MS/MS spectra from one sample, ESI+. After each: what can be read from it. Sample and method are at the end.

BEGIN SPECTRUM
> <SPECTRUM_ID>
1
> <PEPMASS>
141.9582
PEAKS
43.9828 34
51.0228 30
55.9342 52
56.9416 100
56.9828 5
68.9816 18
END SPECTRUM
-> Reads as inorganic or metal-containing ion. RT 1.1 min.

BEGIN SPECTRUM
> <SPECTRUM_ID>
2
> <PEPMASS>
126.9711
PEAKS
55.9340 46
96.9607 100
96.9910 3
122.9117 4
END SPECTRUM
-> Reads as inorganic or metal-containing ion. RT 1.2 min.

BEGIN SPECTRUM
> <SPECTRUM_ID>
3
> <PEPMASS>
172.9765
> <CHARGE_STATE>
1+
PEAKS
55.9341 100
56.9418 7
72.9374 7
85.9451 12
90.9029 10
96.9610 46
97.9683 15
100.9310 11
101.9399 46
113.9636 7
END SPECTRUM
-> Reads as inorganic or metal-containing ion. RT 1.2 min.

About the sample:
Sample origin: Aspergillus section Flavi
Instrument: Agilent Quadrupole Time-of-Flight LC/MS
Run details: extract: isopropanol:ethyl acetate (1:3) with 1% formic acid; medium: Czapek yeast agar (CYA); time: 7 days; material: agar culture plugs
Title: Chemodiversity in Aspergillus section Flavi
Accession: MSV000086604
